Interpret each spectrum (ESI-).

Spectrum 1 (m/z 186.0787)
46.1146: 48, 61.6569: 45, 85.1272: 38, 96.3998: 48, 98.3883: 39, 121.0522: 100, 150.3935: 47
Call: The ion is C9H8N5-. A better scan would help confirm this. Some main peaks are unassigned, so the spectrum may be mixed. Observed at 7 s. Collision energy 77.

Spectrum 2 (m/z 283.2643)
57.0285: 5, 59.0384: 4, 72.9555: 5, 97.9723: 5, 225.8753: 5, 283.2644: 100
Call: Tentative composition C18H35O2-. Observed at 7 s. Collision energy 77.

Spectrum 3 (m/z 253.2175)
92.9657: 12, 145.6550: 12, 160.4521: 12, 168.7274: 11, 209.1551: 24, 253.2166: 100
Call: The ion is C16H29O2-. A better scan would help confirm this. Observed at 7 s. Collision energy 77.

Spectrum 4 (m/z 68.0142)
42.8346: 8, 50.0037: 94 [C3N- (loss of H2O)], 68.0143: 100 [precursor]
Call: Ion C3H2NO-, likely [M-H]- of C3H3NO; structure open. A better scan would help confirm this. Observed at 7 s. Collision energy 77.

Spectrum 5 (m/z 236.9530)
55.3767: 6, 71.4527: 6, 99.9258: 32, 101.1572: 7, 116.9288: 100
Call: Reads as inorganic or metal-containing ion. A better scan would help confirm this. Observed at 8 s. Collision energy 77.

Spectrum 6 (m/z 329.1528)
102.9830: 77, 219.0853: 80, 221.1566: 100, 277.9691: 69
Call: The ion is C17H26ClO4-. This ion alone may not settle the call. Some main peaks are unassigned, so the spectrum may be mixed. Observed at 8 s. Collision energy 77.

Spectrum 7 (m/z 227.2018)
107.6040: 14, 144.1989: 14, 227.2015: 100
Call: The ion is C14H27O2-. A better scan would help confirm this. Observed at 8 s. Collision energy 77.

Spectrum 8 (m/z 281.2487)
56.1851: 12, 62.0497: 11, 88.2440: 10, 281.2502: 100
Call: The ion is C18H33O2-. A better scan would help confirm this. Observed at 8 s. Collision energy 77.

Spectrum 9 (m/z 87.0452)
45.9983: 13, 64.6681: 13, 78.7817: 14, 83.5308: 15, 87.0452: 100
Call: Tentative composition C4H7O2-. A better scan would help confirm this. Observed at 8 s. Collision energy 77.

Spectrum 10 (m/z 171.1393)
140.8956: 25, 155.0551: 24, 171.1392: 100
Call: The ion is C10H19O2-. A better scan would help confirm this. The spectrum may be mixed. Observed at 9 s. Collision energy 77.

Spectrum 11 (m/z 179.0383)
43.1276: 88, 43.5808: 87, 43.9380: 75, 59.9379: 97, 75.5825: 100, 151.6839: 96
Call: Tentative composition C6H11O4S-. A better scan would help confirm this. Some main peaks are unassigned, so the spectrum may be mixed. Observed at 9 s. Collision energy 77.

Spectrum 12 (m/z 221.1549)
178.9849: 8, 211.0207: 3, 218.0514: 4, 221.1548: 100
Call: Tentative composition C14H21O2-. May be an in-source fragment. Observed at 9 s. Collision energy 77.

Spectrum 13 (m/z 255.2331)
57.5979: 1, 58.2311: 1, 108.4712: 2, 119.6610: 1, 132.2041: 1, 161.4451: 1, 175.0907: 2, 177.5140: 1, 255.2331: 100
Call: The ion is C16H31O2-. A better scan would help confirm this. Observed at 10 s. Collision energy 77.

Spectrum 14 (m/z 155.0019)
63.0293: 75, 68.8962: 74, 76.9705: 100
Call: Tentative composition C3H7O5S-. Observed at 10 s. Collision energy 77.

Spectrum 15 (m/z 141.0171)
53.9269: 2, 59.0139: 100 [C2H3O2- (loss of C2H3NaO2)], 70.0436: 2, 95.8895: 2, 109.9728: 2
Call: Tentative composition C4H6NaO4-. This ion alone may not settle the call. Observed at 10 s. Collision energy 77.

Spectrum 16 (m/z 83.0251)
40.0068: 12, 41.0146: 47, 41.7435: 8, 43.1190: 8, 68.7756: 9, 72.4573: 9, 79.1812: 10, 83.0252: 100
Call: Ion C3H3N2O-, likely [M-H]- of C3H4N2O; structure open. Observed at 10 s. Collision energy 77.
Structure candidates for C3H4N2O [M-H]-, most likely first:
  N-cyanoacetamide, CC(=O)NC#N: 0.45
  not listed: 0.55

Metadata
Instrument: Thermo Orbitrap Exploris 240
Preparation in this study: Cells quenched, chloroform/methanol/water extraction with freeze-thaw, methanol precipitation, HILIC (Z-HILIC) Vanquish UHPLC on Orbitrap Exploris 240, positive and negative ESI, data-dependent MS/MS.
Run type: pooled QC
Run details: material: Bacterial cells
Study: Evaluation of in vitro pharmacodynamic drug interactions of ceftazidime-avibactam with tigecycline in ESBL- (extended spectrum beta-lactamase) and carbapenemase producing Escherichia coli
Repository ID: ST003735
